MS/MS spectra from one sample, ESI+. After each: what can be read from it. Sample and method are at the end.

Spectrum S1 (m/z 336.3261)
very strong: 67.054 [C5H7+]	69.070 [C5H9+]	81.070 [C6H9+]	83.086 [C6H11+]	95.086 [C7H11+]	109.101 [C8H13+]	319.299 [C22H39O+]	336.326 [C22H42NO+ precursor]
strong: 55.055 [C4H7+]	57.070 [C4H9+]	93.070 [C7H9+]	97.101 [C7H13+]	107.086 [C8H11+]	121.101	123.117 [C9H15+]	135.117 [C10H15+]	229.960	301.289 [C22H37+]
medium: 111.117 [C8H15+]	133.101	137.133 [C10H17+]	149.133 [C11H17+]
ID: Tentatively the lipid FA 22:2 amide (C22H41NO, [M+H]+). Estimated probability 0.92. It comes off at 526 s.

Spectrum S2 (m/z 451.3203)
very strong: 321.221 [C23H29O+]	368.352	451.321 [C30H43O3+ precursor]
strong: 102.091	195.117 [C15H15+]	213.127 [C15H17O+]	267.174 [C19H23O+]	307.206 [C22H27O+]	311.294	369.355	391.299 [C28H39O+]
medium: 69.070 [C5H9+]	95.086 [C7H11+]	107.086 [C8H11+]	171.117 [C13H15+]	185.133 [C14H17+]	223.148 [C17H19+]	227.143 [C16H19O+]	249.164 [C19H21+]	263.179 [C20H23+]	265.159 [C19H21O+]	312.298
ID: Ion formula probably C30H43O3+. Estimated probability 0.73. It comes off at 518 s.

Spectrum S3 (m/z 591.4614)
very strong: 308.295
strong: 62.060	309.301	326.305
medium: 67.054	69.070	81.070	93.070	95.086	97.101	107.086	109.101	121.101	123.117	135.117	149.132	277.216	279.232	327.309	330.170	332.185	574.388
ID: Ion formula probably C36H63O6+. This scan alone may not settle the call. Much of the strong signal is not assigned to this ion. It comes off at 518 s.

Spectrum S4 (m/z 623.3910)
very strong: 623.391 [C36H56NaO7+ precursor]
strong: 325.141 [C18H22NaO4+]
weak: 248.104	297.146 [C17H22NaO3+]	303.159 [C18H23O4+]	326.144
ID: Ion formula probably C36H56NaO7+. This ion alone may not settle the call. Estimated probability 0.62. It comes off at 527 s.

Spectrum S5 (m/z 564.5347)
very strong: 308.295 [C20H38NO+]
strong: 62.060 [C2H8NO+]	184.170 [C11H22NO+]	282.279 [C18H36NO+]	309.275	326.305 [C20H40NO2+]
medium: 287.164	300.290 [C18H38NO2+]
weak: 69.070	81.070	95.086	149.133	165.055	310.282	327.309
ID: C36H70NO3+; most likely C36H69NO3 as [M+H]+. No structure assigned. Class: Fatty Acyls. Estimated probability 0.88. It comes off at 514 s.
Structure candidates for C36H69NO3 [M+H]+, most likely first: N-hexadecanoyl-N-(2-hydroxyethyl)octadec-9-enamide, CCCCCCCCC=CCCCCCCCC(=O)N(CCO)C(=O)CCCCCCCCCCCCCCC 19% | CCCCCCCCC=CCCCCCCCC(=O)NCCOC(=O)CCCCCCCCCCCCCCC (in silico) 10% | CCCCCCCCC=CCCCCCCCC(=O)OCCNC(=O)CCCCCCCCCCCCCCC (in silico) 7% | none of these 64%

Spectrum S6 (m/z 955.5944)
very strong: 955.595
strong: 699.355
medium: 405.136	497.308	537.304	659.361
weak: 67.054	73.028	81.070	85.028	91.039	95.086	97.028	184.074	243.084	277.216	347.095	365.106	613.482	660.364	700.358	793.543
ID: Mass differences fit C6H10O5 to 793.543. By mass alone: 97.028 C5H5O2+, 95.086 C7H11+, 91.039 C3H7O3+, 85.028 C4H5O2+, 81.070 C6H9+, 73.028 C3H5O2+, 67.054 C5H7+. It comes off at 526 s.

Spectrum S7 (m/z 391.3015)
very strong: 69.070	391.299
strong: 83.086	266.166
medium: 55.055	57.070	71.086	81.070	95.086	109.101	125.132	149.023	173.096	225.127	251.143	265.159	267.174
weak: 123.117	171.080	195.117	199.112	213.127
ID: By mass alone: 125.132 C9H17+, 109.101 C8H13+, 95.086 C7H11+, 83.086 C6H11+, 81.070 C6H9+, 71.086 C5H11+, 69.070 C5H9+, 57.070 C4H9+, 55.055 C4H7+. It comes off at 510 s.

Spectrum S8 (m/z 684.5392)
very strong: 337.274 [C21H37O3+]
strong: 67.054 [C5H7+]	81.070 [C6H9+]	95.086 [C7H11+]	109.101 [C8H13+]	229.144 [C12H21O4+]	491.373	531.405
medium: 69.070 [C5H9+]	83.086 [C6H11+]	93.070 [C7H9+]	97.101 [C7H13+]	107.086 [C8H11+]	121.101	133.101	149.133 [C11H17+]	173.118 [C9H17O3+]	227.128 [C12H19O4+]	269.175 [C15H25O4+]	277.216 [C18H29O2+]	338.277	351.253 [C21H35O4+]
ID: Ion formula probably C39H74NO8+. This scan alone may not settle the call. Estimated probability 0.71. It comes off at 514 s.

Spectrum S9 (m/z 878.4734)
very strong: 99.080 [C6H11O+]	109.028 [C6H5O2+]	127.039 [C6H7O3+]
strong: 71.086 [C5H11+]	169.050 [C8H9O4+]	187.060 [C8H11O5+]	285.133 [C14H21O6+]
medium: 81.034 [C5H5O+]	81.070 [C6H9+]	97.028 [C5H5O2+]	103.039 [C4H7O3+]	139.039 [C7H7O3+]
weak: 67.054 [C5H7+]	93.070	95.086 [C7H11+]	110.032	128.042	145.050 [C6H9O4+]	225.112	267.123	401.217	597.489
ID: C42H72NO18+; most likely C42H68O18 as [M+NH4]+. No structure assigned. Estimated probability 0.82. It comes off at 512 s.

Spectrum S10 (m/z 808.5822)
very strong: 146.982 [C2H5NaO4P+]
strong: 86.096 [C5H12N+]	625.516	749.507 [C41H75NaO8P+]	808.582 [C44H84NNaO8P+ precursor]
medium: 67.054 [C5H7+]	69.070 [C5H9+]	81.070 [C6H9+]	83.086 [C6H11+]	95.086 [C7H11+]	184.073	603.535 [C39H71O4+]	626.519	750.511
weak: 71.073	97.101 [C7H13+]	109.101 [C8H13+]	121.101	135.117 [C10H15+]	188.008	262.253 [C18H32N+]	467.254
ID: C44H84NNaO8P+; most likely C44H84NO8P as [M+Na]+. No structure assigned. Class: Glycerophospholipids. Estimated probability 0.70. It comes off at 513 s.

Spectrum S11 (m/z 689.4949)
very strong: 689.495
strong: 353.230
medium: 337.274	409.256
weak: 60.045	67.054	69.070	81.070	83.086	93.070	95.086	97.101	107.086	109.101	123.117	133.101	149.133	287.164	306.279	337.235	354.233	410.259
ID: By mass alone: 95.086 C7H11+, 81.070 C6H9+, 69.070 C5H9+, 67.054 C5H7+. It comes off at 513 s.

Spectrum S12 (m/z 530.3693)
very strong: 181.050 [C9H9O4+]	253.071 [C12H13O6+]
strong: 163.075 [C10H11O2+]	179.070 [C10H11O3+]	207.065 [C11H11O4+]	209.081 [C11H13O4+]	225.076 [C11H13O5+]	235.060 [C12H11O5+]	263.128 [C15H19O4+]	281.138 [C15H21O5+]	309.133	439.269
medium: 81.071	135.081 [C9H11O+]	153.055 [C8H9O3+]	161.060 [C10H9O2+]	181.085 [C10H13O3+]	189.055 [C11H9O3+]	191.070 [C11H11O3+]	235.133 [C14H19O3+]	337.201	383.206
ID: C28H52NO8+; most likely C28H48O8 as [M+NH4]+. No structure assigned. Estimated probability 0.86. It comes off at 523 s.

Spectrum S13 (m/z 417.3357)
very strong: 255.211 [C19H27+]	273.221 [C19H29O+]
strong: 134.096	143.082	272.209	399.273	417.335 [C27H45O3+ precursor]
medium: 58.065	69.070 [C5H9+]	115.087	121.101	147.117	159.117 [C12H15+]	161.133 [C12H17+]	200.092	201.095	238.155	254.199	256.214	271.206 [C19H27O+]	274.225	304.166
ID: [M+H]+ of C27H44O3; probably Tigogenin, CC1CCC2(OC1)OC1CC3C4CCC5CC(O)CCC5(C)C4CCC3(C)C1C2C or a near isomer. Estimated probability 0.89. It comes off at 512 s.
Structure candidates for C27H44O3 [M+H]+, most likely first: Tigogenin, CC1CCC2(OC1)OC1CC3C4CCC5CC(O)CCC5(C)C4CCC3(C)C1C2C 25% | CC1CCC2(OC1)OC1CC3C4CCC5CCC(O)CC5(C)C4CCC3(C)C1C2C 14% | CC1CCC2(OC1)OC1CC3C4CCC5CCCCC5(C)C4CC(O)C3(C)C1C2C 7% | CC1CCC2(OC1)OC1CC3C4CCC5C(O)CCCC5(C)C4CCC3(C)C1C2C 6% | CC1COC2(CC3C(CC4C5CCC6CC(O)CCC6(C)C5CCC34C)O2)C(C)C1 4% | none of these 44%

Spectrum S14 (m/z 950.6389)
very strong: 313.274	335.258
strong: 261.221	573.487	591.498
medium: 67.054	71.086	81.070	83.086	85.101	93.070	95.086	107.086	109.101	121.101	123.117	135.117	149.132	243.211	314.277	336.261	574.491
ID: By mass alone: 149.132 C11H17+, 135.117 C10H15+, 123.117 C9H15+, 109.101 C8H13+, 107.086 C8H11+, 95.086 C7H11+, 93.070 C7H9+, 85.101 C6H13+, 83.086 C6H11+, 81.070 C6H9+, 71.086 C5H11+, 67.054 C5H7+. It comes off at 527 s.

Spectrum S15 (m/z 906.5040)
very strong: 99.081 [C6H11O+]	109.029 [C6H5O2+]
strong: 71.086 [C5H11+]	127.039 [C6H7O3+]	169.050 [C8H9O4+]
medium: 81.034 [C5H5O+]	97.029 [C5H5O2+]	115.112 [C7H15O+]	117.091 [C6H13O2+]	139.039 [C7H7O3+]	173.154 [C10H21O2+]	184.074	285.133 [C14H21O6+]	906.504 [C44H76NO18+ precursor]
weak: 67.054	81.070 [C6H9+]	95.086	110.032	174.157	225.112	287.165 [C18H23O3+]	443.227
ID: Ion formula probably C44H76NO18+. Estimated probability 0.69. It comes off at 516 s.

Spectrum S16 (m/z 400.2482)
very strong: 201.164 [C15H21+]	202.167
strong: 84.044 [C4H6NO+]	105.070 [C8H9+]	107.086 [C8H11+]	145.101 [C11H13+]	146.105	196.097 [C10H14NO3+]	197.100	383.239
medium: 79.054 [C6H7+]	81.070 [C6H9+]	93.070 [C7H9+]	95.086 [C7H11+]	106.073	108.089	119.086 [C9H11+]	159.117 [C12H15+]	160.120	178.086 [C10H12NO2+]	188.055	200.092 [C9H14NO4+]
ID: Ion formula probably C24H34NO4+. Estimated probability 0.87. It comes off at 513 s.

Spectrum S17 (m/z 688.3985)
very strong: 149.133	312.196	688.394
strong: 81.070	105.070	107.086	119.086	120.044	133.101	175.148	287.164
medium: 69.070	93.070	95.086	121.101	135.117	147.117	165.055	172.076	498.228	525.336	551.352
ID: Formula candidates: C45H54NO5+ 0.19. By mass alone: 149.133 C11H17+, 135.117 C10H15+, 119.086 C9H11+, 107.086 C8H11+, 105.070 C8H9+, 95.086 C7H11+, 93.070 C7H9+, 81.070 C6H9+, 69.070 C5H9+. It comes off at 519 s.

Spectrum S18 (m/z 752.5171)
very strong: 146.982 [C2H5NaO4P+]
strong: 86.096 [C5H12N+]	569.454	693.445 [C37H67NaO8P+]	752.520 [C40H76NNaO8P+ precursor]
medium: 57.070 [C4H9+]	67.054 [C5H7+]	71.086 [C5H11+]	81.070 [C6H9+]	95.086 [C7H11+]	109.101 [C8H13+]	547.472 [C35H63O4+]	570.457	694.449
weak: 69.070 [C5H9+]	71.073	83.086	85.101	93.070	123.117	188.008 [C4H8NNaO4P+]	548.476
ID: C40H76NNaO8P+; most likely C40H76NO8P as [M+Na]+. No structure assigned. Class: Glycerophospholipids. Estimated probability 0.85. It comes off at 511 s.

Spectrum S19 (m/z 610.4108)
very strong: 332.186 [C19H26NO4+]	569.287	574.389 [C37H52NO4+]	610.408 [C37H56NO6+ precursor]
strong: 309.279 [C20H37O2+]	310.282	330.170 [C19H24NO4+]	570.290	592.397
medium: 67.054 [C5H7+]	81.070 [C6H9+]	93.070 [C7H9+]	95.086 [C7H11+]	114.055 [C5H8NO2+]	149.132 [C11H17+]	287.164 [C18H23O3+]	304.191 [C18H26NO3+]	314.175 [C19H24NO3+]	333.192	348.180 [C19H26NO5+]	564.404 [C36H54NO4+]	575.391
ID: Ion formula probably C37H56NO6+. Estimated probability 0.79. It comes off at 510 s.

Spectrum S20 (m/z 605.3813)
very strong: 327.157 [C18H24NaO4+]	605.381 [C36H54NaO6+ precursor]
strong: 287.164 [C18H23O3+]
medium: 165.055 [C9H9O3+]	328.160
weak: 81.070	139.039	205.086	231.102	232.109	288.168	325.141	368.183
ID: C36H54NaO6+; most likely C36H54O6 as [M+Na]+. No structure assigned. Estimated probability 0.82. It comes off at 512 s.

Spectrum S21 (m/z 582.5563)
very strong: 184.170 [C11H22NO+]	582.556 [C35H72N3O3+ precursor]
medium: 102.091 [C5H12NO+]	123.117 [C9H15+]	185.173	311.294 [C20H39O2+]	368.352 [C23H46NO2+]	382.368 [C24H48NO2+]
weak: 57.070	72.081	81.070	127.112 [C8H15O+]	182.154	369.355	565.531
ID: Ion formula probably C35H72N3O3+. This scan alone may not settle the call. Estimated probability 0.70. It comes off at 521 s.

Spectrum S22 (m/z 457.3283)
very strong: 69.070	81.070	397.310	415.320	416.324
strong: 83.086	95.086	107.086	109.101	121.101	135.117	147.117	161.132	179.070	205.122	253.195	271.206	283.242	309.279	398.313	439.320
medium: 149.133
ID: Formula candidates: C27H46NaO4+ 0.08. By mass alone: 161.132 C12H17+, 149.133 C11H17+, 135.117 C10H15+, 109.101 C8H13+, 107.086 C8H11+, 95.086 C7H11+, 83.086 C6H11+, 81.070 C6H9+, 69.070 C5H9+. It comes off at 518 s.

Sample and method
Organism or sample type: Alternaria
Acquired on: Q Exactive
Material: fungal culture extract
Time: 3 weeks
Extract: ethyl acetate
Method: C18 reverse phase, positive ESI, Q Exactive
Title: Chemical and Genetic Fungal Diversity
Keywords: LCMS, ALTERNARIA
Accession: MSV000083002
